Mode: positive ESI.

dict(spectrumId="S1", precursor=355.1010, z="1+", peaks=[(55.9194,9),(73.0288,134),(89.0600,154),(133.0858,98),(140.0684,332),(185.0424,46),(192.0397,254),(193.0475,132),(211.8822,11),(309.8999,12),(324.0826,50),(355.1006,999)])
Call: Best ion formula, uncertain: C14H20NaO9+. Confidence 0.82. RT = 37 s.
Peak formulas, by exact mass: m/z 73.0288 C3H5O2+; m/z 89.0600 C4H9O2+; m/z 133.0858 C6H13O3+; m/z 185.0424 C6H10NaO5+ loss of C8H10O4; m/z 192.0397 C8H9NaO4+•; m/z 193.0475 C8H10NaO4+ loss of C6H10O5; m/z 324.0826 C13H17NaO8+•; m/z 355.1006 C14H20NaO9+ (precursor)

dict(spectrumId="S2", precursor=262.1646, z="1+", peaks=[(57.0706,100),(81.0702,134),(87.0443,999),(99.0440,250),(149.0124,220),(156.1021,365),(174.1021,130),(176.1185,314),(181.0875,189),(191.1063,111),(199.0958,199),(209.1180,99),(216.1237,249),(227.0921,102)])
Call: Best ion formula, uncertain: C12H24NO5+. Confidence 0.76. RT = 37 s.
Peak formulas, by exact mass: m/z 57.0706 C4H9+; m/z 81.0702 C6H9+ loss of C6H15NO5; m/z 87.0443 C4H7O2+ loss of C8H17NO3; m/z 99.0440 C5H7O2+ loss of C7H17NO3; m/z 156.1021 C8H14NO2+ loss of C4H10O3; m/z 191.1063 C12H15O2+ loss of H9NO3; m/z 199.0958 C10H15O4+ loss of C2H9NO; m/z 209.1180 C12H17O3+ loss of 2 H2O + NH3; m/z 216.1237 C10H18NO4+ loss of C2H6O

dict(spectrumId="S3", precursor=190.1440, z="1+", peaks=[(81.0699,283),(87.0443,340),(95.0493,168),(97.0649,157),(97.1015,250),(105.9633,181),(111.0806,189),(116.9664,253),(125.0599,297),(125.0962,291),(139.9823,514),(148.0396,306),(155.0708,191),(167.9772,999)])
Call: Best ion formula, uncertain: C9H20NO3+. RT = 38 s

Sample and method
Species: Homo sapiens
Mass spectrometer: Q Exactive
Study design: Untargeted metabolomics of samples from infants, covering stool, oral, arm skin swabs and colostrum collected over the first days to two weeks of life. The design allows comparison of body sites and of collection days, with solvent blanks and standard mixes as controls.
Extract: ethanol-water (9:1)
Time: day 8
Material: feces
Method: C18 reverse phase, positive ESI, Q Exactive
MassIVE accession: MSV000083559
